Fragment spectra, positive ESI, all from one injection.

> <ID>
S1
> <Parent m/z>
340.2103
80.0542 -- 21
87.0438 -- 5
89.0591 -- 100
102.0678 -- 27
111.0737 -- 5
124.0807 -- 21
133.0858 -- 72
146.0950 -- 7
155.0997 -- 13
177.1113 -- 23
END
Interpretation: By mass alone: 133.0858 C6H13O3+, 89.0591 C4H9O2+, 87.0438 C4H7O2+. Possible markers: 133.0858 (polyethylene glycol unit), 89.0591 (polyethylene glycol unit). No confident formula. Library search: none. tR 2.7 min.

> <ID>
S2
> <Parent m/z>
388.2540
89.0588 -- 74 = C4H9O2+
133.0855 -- 93 = C6H13O3+
134.0888 -- 9
177.1117 -- 49 = C8H17O4+
205.0917 -- 5
221.1379 -- 10
283.1752 -- 8
327.2016 -- 8
371.2278 -- 100
372.2310 -- 22
END
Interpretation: Ion formula C16H38NO9+; adduct and structure open. Estimated probability 0.99. tR 2.5 min.

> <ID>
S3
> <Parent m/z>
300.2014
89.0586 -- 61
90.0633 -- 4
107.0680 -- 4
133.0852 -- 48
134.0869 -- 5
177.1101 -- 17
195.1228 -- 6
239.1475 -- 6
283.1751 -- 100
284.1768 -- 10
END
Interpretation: Ion formula C12H30NO7+; adduct and structure open. tR 2.3 min.

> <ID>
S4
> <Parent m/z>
635.3851
87.0433 -- 12 = C4H7O2+
89.0589 -- 92 = C4H9O2+ from *CCOCCO
131.0695 -- 6 = C6H11O3+
133.0853 -- 100 = C6H13O3+ from *CCOCCOCCO
134.0894 -- 8
175.0967 -- 7 = C8H15O4+
177.1118 -- 55 = C8H17O4+ from *CCOCCOCCOCCO
221.1383 -- 14 = C10H21O5+ from *CCOCCOCCOCCOCCO
265.1642 -- 6 = C12H25O6+ from *CCOCCOCCOCCOCCOCCO
635.3850 -- 18 = precursor
END
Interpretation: [M+H]+ of C28H58O15, probably HO-PEG14-OH, OCCOCCOCCOCCOCCOCCOCCOCCOCCOCCOCCOCCOCCOCCO. Likely class: Organooxygen compounds. Estimated probability 0.81. tR 2.7 min.
Possible structures for C28H58O15 [M+H]+ (probability): HO-PEG14-OH, OCCOCCOCCOCCOCCOCCOCCOCCOCCOCCOCCOCCOCCOCCO 0.81; something else 0.19

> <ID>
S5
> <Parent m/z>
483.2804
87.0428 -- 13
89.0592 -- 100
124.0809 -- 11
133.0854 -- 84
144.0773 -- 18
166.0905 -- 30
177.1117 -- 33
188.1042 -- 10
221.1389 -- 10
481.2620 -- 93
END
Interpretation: By mass alone: 133.0854 C6H13O3+, 89.0592 C4H9O2+. Possible markers: 133.0854 (polyethylene glycol unit), 89.0592 (polyethylene glycol unit). No confident formula. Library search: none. tR 2.8 min.

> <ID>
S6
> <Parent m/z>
321.1810
108.0802 -- 88 = C7H10N+
126.0909 -- 52 = C7H12NO+
136.0747 -- 100 = C8H10NO+
150.0908 -- 92 = C9H12NO+
168.1025 -- 96
178.0852 -- 68 = C10H12NO2+
196.0964 -- 47 = C10H14NO3+
215.1283 -- 63
275.1755 -- 44
303.1710 -- 96
END
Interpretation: Likely formula C17H24N2O4 ([M+H]+, ion C17H25N2O4+). Estimated probability 0.89. tR 2.9 min.

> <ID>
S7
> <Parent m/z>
547.3322
87.0429 -- 10 = C4H7O2+
89.0589 -- 100 = C4H9O2+ from *CCOCCO
131.0697 -- 7 = C6H11O3+
133.0853 -- 100 = C6H13O3+ from *CCOCCOCCO
134.0880 -- 6
175.0962 -- 5 = C8H15O4+
177.1116 -- 52 = C8H17O4+ from *CCOCCOCCOCCO
221.1385 -- 8
265.1665 -- 5
547.3320 -- 12 = precursor
END
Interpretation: [M+H]+ of C24H50O13, probably dodecaethylene glycol, OCCOCCOCCOCCOCCOCCOCCOCCOCCOCCOCCOCCO. Likely class: Organooxygen compounds. Estimated probability 0.71. tR 2.6 min.
Possible structures for C24H50O13 [M+H]+ (probability): dodecaethylene glycol, OCCOCCOCCOCCOCCOCCOCCOCCOCCOCCOCCOCCO 0.71; something else 0.29

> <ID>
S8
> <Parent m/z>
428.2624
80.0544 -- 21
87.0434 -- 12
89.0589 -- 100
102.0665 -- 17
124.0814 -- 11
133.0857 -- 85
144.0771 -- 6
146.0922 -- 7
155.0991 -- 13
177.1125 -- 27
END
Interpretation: By mass alone: 146.0922 C5H12N3O2+, 133.0857 C6H13O3+, 89.0589 C4H9O2+, 87.0434 C4H7O2+. Possible markers: 133.0857 (polyethylene glycol unit), 89.0589 (polyethylene glycol unit). No confident formula. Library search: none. tR 2.8 min.

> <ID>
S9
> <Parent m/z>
432.2802
89.0589 -- 77 = C4H9O2+ from *CCOCCO
133.0853 -- 100 = C6H13O3+ from *CCOCCOCCO
134.0889 -- 6
177.1120 -- 55 = C8H17O4+ from *CCOCCOCCOCCO
221.1382 -- 15 = C10H21O5+ from *CCOCCOCCOCCOCCO
327.2021 -- 7
371.2286 -- 9
415.2538 -- 95
416.2568 -- 17
432.2801 -- 7 = precursor
END
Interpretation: [M+NH4]+ of C18H38O10, probably Nonaethylene glycol, OCCOCCOCCOCCOCCOCCOCCOCCOCCO. Likely class: Organooxygen compounds. Estimated probability 0.86. tR 2.5 min.
Possible structures for C18H38O10 [M+NH4]+ (probability): Nonaethylene glycol, OCCOCCOCCOCCOCCOCCOCCOCCOCCO 0.86; something else 0.14

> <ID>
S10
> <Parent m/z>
365.2907
89.0600 -- 8
119.0839 -- 4
133.0861 -- 9
156.1384 -- 91 = C9H18NO+
157.1373 -- 6
183.1481 -- 100 = C10H19N2O+
184.1484 -- 10
186.1228 -- 5 = C8H16N3O2+
247.1519 -- 5
363.1565 -- 6
END
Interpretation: Tentative composition C20H37N4O2+. Another ion of the same compound would help confirm this. Estimated probability 0.75. tR 2.9 min.

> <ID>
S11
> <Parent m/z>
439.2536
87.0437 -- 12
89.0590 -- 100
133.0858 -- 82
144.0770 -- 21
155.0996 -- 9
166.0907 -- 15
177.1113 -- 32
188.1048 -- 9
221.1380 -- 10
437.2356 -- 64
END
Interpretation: Ranked ion formulas (unconfirmed): C20H39O10+ 0.70. The first would be C20H38O10 as [M+H]+. Assuming C20H39O10+: fragment formulas: 221.1380 C10H21O5+, 177.1113 C8H17O4+, 133.0858 C6H13O3+, 89.0590 C4H9O2+, 87.0437 C4H7O2+. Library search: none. tR 2.8 min.

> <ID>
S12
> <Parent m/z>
371.2272
87.0431 -- 7 = C4H7O2+
89.0589 -- 100 = C4H9O2+ from *CCOCCO
133.0853 -- 94 = C6H13O3+ from *CCOCCOCCO
134.0891 -- 8
177.1125 -- 38
178.1137 -- 4
221.1396 -- 7
239.1451 -- 4
327.2004 -- 10 = C14H31O8+
371.2249 -- 26 = precursor
END
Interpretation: [M+H]+ of C16H34O9, probably Octaethylene glycol, OCCOCCOCCOCCOCCOCCOCCOCCO. Estimated probability 0.90. tR 2.3 min.
Possible structures for C16H34O9 [M+H]+ (probability): Octaethylene glycol, OCCOCCOCCOCCOCCOCCOCCOCCO 0.90; something else 0.10

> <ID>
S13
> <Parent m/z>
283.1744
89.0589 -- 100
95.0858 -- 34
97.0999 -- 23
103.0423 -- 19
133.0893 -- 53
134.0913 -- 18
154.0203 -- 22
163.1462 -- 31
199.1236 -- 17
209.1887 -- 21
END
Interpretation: Tentative composition C12H27O7+. This scan alone may not settle the call. Some main peaks are unassigned, so the spectrum may be mixed. tR 1.6 min.

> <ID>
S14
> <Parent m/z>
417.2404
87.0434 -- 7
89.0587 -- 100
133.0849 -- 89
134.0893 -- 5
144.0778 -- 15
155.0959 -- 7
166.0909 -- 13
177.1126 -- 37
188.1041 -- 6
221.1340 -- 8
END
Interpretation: Reads as magnesium adduct ion (MgC13H37N4O9+). Estimated probability 0.59. tR 2.8 min.

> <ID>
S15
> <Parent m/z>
353.2072
83.0839 -- 9
89.0580 -- 6
126.0903 -- 8 = C7H12NO+
133.0885 -- 8
136.0759 -- 67 = C8H10NO+
164.0702 -- 73 = C9H10NO2+
165.0728 -- 11
182.0809 -- 100 = C9H12NO3+
183.0857 -- 7
215.1276 -- 20 = C11H19O4+
END
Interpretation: Tentative composition C18H29N2O5+. Estimated probability 0.71. tR 2.9 min.

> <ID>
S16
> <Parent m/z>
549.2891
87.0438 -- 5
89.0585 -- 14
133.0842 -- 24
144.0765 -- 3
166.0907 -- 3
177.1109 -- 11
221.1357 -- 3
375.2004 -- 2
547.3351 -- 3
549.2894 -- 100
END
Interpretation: By mass alone: 144.0765 C5H10N3O2+, 87.0438 C4H7O2+. No confident formula. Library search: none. tR 2.9 min.

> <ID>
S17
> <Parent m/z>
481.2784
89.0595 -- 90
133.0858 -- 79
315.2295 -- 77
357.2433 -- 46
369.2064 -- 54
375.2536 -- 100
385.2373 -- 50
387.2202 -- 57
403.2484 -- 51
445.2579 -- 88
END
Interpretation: By mass alone: 133.0858 C6H13O3+, 89.0595 C4H9O2+. Possible markers: 133.0858 (polyethylene glycol unit), 89.0595 (polyethylene glycol unit). No confident formula. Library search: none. tR 3.0 min.

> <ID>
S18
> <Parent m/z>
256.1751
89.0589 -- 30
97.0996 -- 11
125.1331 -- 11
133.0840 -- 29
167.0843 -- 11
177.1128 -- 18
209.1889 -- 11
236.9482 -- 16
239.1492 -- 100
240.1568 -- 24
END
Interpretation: Tentative composition C10H26NO6+. Another ion of the same compound would help confirm this. tR 2.0 min.

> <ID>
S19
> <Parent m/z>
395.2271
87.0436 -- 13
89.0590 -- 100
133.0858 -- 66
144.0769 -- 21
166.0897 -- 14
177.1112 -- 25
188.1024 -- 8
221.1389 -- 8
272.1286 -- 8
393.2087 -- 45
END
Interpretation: Reads as magnesium adduct ion (MgC18H33N3O5+). Estimated probability 0.52. tR 2.8 min.

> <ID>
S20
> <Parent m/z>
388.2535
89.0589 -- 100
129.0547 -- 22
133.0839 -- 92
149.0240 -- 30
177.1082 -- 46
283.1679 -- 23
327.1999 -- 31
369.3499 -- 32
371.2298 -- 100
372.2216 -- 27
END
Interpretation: Tentative composition C16H38NO9+. This scan alone may not settle the call. tR 1.8 min.

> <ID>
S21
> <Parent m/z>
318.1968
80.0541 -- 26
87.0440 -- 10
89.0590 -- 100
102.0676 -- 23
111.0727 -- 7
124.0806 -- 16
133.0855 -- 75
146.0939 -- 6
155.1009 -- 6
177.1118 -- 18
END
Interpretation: By mass alone: 89.0590 C4H9O2+, 87.0440 C4H7O2+. Possible markers: 89.0590 (polyethylene glycol unit). No confident formula. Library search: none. tR 2.7 min.

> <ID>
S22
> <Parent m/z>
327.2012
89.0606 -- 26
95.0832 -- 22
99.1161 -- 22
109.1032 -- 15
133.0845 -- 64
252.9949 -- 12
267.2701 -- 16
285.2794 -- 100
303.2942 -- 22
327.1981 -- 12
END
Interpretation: Tentative composition C14H31O8+. Some main peaks are unassigned, so the spectrum may be mixed. tR 1.8 min.

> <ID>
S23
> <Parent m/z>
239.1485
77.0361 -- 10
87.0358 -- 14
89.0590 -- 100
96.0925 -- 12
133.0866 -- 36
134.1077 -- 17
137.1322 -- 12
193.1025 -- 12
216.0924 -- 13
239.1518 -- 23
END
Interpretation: Ion formula C10H23O6+; adduct and structure open. This scan alone may not settle the call. tR 1.9 min.

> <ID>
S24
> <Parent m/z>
183.1491
85.0645 -- 7 = C5H9O+
156.1385 -- 100 = C9H18NO+
157.1415 -- 10
183.1487 -- 39 = precursor
END
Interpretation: Likely formula C10H18N2O ([M+H]+, ion C10H19N2O+). This scan alone may not settle the call. Estimated probability 0.91. tR 2.9 min.

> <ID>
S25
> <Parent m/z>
327.2012
87.0429 -- 6 = C4H7O2+
89.0592 -- 100 = C4H9O2+ from *CCOCCO
90.0627 -- 10
103.0364 -- 6
107.0711 -- 7
133.0845 -- 97 = C6H13O3+ from *CCOCCOCCO
177.1105 -- 17 = C8H17O4+ from *CCOCCOCCOCCO
239.1511 -- 11
283.1730 -- 10
327.2009 -- 29 = precursor
END
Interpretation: heptaethylene glycol, OCCOCCOCCOCCOCCOCCOCCO; C14H30O8, [M+H]+. No standard was run. Likely class: Organooxygen compounds. This scan alone may not settle the call. Estimated probability 0.93. tR 2.3 min.
Possible structures for C14H30O8 [M+H]+ (probability): heptaethylene glycol, OCCOCCOCCOCCOCCOCCOCCO 0.93; something else 0.07

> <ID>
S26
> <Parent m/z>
344.2278
89.0596 -- 62 = C4H9O2+ from *CCOCCO
133.0854 -- 100 = C6H13O3+ from *CCOCCOCCO
177.1121 -- 57 = C8H17O4+ from *CCOCCOCCOCCO
183.1115 -- 7
195.1195 -- 9
221.1362 -- 11
239.1507 -- 15 = C13H21NO3+•
283.1721 -- 13
327.2023 -- 88
328.2055 -- 29
END
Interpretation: [M+NH4]+ of C14H30O8, probably heptaethylene glycol, OCCOCCOCCOCCOCCOCCOCCO. This scan alone may not settle the call. Estimated probability 0.84. tR 2.3 min.
Possible structures for C14H30O8 [M+NH4]+ (probability): heptaethylene glycol, OCCOCCOCCOCCOCCOCCOCCO 0.84; something else 0.16

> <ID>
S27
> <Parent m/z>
652.4116
87.0431 -- 12 = C4H7O2+
89.0591 -- 76 = C4H9O2+ from *CCOCCO
103.0379 -- 14 = C4H7O3+
133.0854 -- 92 = C6H13O3+ from *CCOCCOCCO
177.1118 -- 59 = C8H17O4+ from *CCOCCOCCOCCO
221.1384 -- 20 = C10H21O5+ from *CCOCCOCCOCCOCCO
265.1646 -- 11
635.3853 -- 100
636.3886 -- 28
652.4109 -- 93 = precursor
END
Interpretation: [M+NH4]+ of C28H58O15, probably HO-PEG14-OH, OCCOCCOCCOCCOCCOCCOCCOCCOCCOCCOCCOCCOCCOCCO. Likely class: Organooxygen compounds. Estimated probability 0.85. tR 2.7 min.
Possible structures for C28H58O15 [M+NH4]+ (probability): HO-PEG14-OH, OCCOCCOCCOCCOCCOCCOCCOCCOCCOCCOCCOCCOCCOCCO 0.85; something else 0.15

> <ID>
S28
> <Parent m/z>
696.4384
87.0428 -- 13 = C4H7O2+
89.0591 -- 83 = C4H9O2+ from *CCOCCO
103.0382 -- 11 = C4H7O3+
133.0855 -- 83 = C6H13O3+ from *CCOCCOCCO
175.0963 -- 10 = C8H15O4+
177.1123 -- 52 = C8H17O4+ from *CCOCCOCCOCCO
221.1393 -- 16 = C13H19NO2+•
679.4117 -- 83
680.4150 -- 22
696.4389 -- 100 = precursor
END
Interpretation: [M+NH4]+ of C30H62O16, probably HO-PEG15-OH, OCCOCCOCCOCCOCCOCCOCCOCCOCCOCCOCCOCCOCCOCCOCCO. Likely class: Organooxygen compounds. Estimated probability 0.75. tR 2.7 min.
Possible structures for C30H62O16 [M+NH4]+ (probability): HO-PEG15-OH, OCCOCCOCCOCCOCCOCCOCCOCCOCCOCCOCCOCCOCCOCCOCCO 0.75; something else 0.25

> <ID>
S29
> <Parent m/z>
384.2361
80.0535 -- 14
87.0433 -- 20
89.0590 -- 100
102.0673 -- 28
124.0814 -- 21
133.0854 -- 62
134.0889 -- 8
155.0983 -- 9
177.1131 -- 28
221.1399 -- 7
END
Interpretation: By mass alone: 133.0854 C6H13O3+, 89.0590 C4H9O2+, 87.0433 C4H7O2+. Possible markers: 133.0854 (polyethylene glycol unit), 89.0590 (polyethylene glycol unit). No confident formula. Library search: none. tR 2.8 min.

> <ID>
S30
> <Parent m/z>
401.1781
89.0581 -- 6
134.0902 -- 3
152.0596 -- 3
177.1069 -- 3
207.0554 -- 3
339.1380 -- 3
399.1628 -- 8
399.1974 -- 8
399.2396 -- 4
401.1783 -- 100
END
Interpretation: Tentative composition C17H30NaO9+. Another ion of the same compound would help confirm this. tR 3.0 min.

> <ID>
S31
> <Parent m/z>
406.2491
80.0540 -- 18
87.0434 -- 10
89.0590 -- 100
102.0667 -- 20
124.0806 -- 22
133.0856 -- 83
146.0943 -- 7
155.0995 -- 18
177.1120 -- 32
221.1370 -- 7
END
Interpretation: By mass alone: 133.0856 C6H13O3+, 89.0590 C4H9O2+, 87.0434 C4H7O2+. Possible markers: 133.0856 (polyethylene glycol unit), 89.0590 (polyethylene glycol unit). No confident formula. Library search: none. tR 2.8 min.

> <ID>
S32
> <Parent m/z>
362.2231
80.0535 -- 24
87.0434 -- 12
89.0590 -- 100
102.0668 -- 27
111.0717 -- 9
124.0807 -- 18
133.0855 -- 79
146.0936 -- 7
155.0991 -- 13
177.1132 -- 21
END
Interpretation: By mass alone: 133.0855 C6H13O3+, 89.0590 C4H9O2+, 87.0434 C4H7O2+. Possible markers: 133.0855 (polyethylene glycol unit), 89.0590 (polyethylene glycol unit). No confident formula. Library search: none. tR 2.8 min.

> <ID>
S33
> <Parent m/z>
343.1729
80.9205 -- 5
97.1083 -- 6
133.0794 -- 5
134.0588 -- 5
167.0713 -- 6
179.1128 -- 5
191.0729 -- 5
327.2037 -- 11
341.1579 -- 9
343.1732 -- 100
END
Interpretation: Tentative composition C15H28NaO7+. Another ion of the same compound would help confirm this. tR 2.9 min.

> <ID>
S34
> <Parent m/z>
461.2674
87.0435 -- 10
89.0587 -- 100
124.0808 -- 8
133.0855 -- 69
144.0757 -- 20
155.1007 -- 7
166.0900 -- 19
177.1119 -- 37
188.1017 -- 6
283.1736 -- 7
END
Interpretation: By mass alone: 133.0855 C6H13O3+, 87.0435 C4H7O2+. Possible markers: 133.0855 (polyethylene glycol unit). No confident formula. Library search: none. tR 2.8 min.

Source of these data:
Organism: Homo sapiens
Acquired on: maXis
Run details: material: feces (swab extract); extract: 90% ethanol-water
Study: AMG Veg 500 09222016
Accession: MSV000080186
